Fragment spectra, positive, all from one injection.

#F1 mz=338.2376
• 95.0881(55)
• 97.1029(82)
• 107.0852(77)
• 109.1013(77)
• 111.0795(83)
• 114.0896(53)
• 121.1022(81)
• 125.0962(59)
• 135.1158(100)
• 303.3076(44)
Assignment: Low-mass fragments fit 121.1022 C9H13+, 97.1029 C7H13+. No confident formula. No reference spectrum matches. Elutes at 499 s.

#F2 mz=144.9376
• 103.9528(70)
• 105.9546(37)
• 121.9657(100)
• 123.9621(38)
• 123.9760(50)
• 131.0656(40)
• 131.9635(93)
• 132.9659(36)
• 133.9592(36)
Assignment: Likely inorganic or metal-containing ion. Estimated probability 0.80. Elutes at 499 s.

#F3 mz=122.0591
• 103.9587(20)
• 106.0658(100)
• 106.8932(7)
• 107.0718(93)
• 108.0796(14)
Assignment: Ion formula probably C7H8NO+. A better scan would help confirm this. Elutes at 500 s.

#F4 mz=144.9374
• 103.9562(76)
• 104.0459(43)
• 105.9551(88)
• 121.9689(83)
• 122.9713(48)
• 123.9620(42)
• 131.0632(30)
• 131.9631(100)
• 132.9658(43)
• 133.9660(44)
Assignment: Likely inorganic or metal-containing ion. Estimated probability 0.80. Elutes at 500 s.

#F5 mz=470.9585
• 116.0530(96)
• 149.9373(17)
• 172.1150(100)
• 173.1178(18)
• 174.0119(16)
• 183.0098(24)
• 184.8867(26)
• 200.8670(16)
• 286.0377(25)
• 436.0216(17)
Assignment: No confident formula. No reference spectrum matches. Elutes at 502 s.

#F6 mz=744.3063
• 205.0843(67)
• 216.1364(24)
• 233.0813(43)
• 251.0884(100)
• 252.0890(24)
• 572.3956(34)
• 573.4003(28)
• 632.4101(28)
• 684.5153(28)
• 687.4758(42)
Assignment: Ion formula probably C34H50NO17+. Estimated probability 0.59. Elutes at 510 s.
Fragment ions: 205.0843 C12H13O3+; 233.0813 C13H13O4+; 251.0884 C20H11+

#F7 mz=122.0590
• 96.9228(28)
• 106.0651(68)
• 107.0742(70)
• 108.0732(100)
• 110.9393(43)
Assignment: Ion formula probably C7H8NO+. Some main peaks are unassigned, so the spectrum may be mixed. Elutes at 514 s.

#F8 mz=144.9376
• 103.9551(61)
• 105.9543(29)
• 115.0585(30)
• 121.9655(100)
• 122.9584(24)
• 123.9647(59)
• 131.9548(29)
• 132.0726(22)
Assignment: Likely inorganic or metal-containing ion. A better scan would help confirm this. Estimated probability 0.78. Elutes at 518 s.

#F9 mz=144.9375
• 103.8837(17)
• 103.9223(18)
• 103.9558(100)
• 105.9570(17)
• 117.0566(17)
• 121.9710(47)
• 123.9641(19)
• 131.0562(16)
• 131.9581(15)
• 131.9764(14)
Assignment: Likely inorganic or metal-containing ion. Estimated probability 0.80. Elutes at 519 s.

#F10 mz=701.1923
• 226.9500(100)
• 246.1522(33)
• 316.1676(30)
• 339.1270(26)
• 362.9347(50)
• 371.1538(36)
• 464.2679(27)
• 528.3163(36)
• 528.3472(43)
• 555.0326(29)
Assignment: No confident formula. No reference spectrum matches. Elutes at 521 s.

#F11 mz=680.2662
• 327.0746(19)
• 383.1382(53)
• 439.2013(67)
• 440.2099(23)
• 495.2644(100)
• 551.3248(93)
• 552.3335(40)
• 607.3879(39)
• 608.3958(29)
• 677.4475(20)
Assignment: No confident formula. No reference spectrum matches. Elutes at 522 s.

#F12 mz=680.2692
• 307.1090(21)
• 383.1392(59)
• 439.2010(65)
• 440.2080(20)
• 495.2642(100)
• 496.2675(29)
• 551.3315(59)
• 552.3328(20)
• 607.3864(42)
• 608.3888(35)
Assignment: No confident formula. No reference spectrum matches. Elutes at 524 s.

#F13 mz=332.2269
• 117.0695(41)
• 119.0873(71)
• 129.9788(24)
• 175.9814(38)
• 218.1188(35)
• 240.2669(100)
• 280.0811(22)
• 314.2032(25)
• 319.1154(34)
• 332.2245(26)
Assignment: Ranked ion formulas (unconfirmed): C17H34NO3S+ 0.12. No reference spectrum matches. Elutes at 529 s.

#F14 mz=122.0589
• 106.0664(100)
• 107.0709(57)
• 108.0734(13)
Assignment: Ion formula probably C7H8NO+. A better scan would help confirm this. Elutes at 532 s.

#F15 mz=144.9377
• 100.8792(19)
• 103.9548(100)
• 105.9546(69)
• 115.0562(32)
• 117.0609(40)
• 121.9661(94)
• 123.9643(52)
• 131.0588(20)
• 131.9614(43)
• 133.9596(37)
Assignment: Likely inorganic or metal-containing ion. Estimated probability 0.80. Elutes at 534 s.

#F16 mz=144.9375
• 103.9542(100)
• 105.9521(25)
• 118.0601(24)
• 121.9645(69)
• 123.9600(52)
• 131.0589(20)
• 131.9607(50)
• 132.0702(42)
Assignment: Likely inorganic or metal-containing ion. Estimated probability 0.80. Elutes at 536 s.

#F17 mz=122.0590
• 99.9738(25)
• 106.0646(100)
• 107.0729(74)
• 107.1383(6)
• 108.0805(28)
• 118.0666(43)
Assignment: Ion formula probably C7H8NO+. A better scan would help confirm this. Elutes at 536 s.

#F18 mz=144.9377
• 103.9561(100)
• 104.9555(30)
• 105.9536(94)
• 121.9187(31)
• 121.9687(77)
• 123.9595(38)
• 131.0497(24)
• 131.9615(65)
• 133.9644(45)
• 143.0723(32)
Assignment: Likely inorganic or metal-containing ion. Estimated probability 0.80. Elutes at 537 s.

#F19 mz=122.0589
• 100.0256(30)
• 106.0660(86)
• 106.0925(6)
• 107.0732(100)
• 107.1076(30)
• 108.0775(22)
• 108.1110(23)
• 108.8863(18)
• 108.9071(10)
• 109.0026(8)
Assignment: Ion formula probably C7H8NO+. A better scan would help confirm this. Some main peaks are unassigned, so the spectrum may be mixed. Elutes at 543 s.

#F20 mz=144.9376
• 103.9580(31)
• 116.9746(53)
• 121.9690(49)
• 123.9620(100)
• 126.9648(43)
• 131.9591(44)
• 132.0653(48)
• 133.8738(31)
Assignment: Likely inorganic or metal-containing ion. A better scan would help confirm this. Estimated probability 0.78. Elutes at 554 s.

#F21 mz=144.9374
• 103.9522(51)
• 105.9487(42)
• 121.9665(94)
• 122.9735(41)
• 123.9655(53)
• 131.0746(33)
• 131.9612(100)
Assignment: Likely inorganic or metal-containing ion. Estimated probability 0.80. Elutes at 556 s.

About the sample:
Instrument: maXis
Method: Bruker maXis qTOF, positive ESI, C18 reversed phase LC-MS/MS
Run type: standard
Material: natural product library compound MLS001075556
Project: NIH Natural Products Library
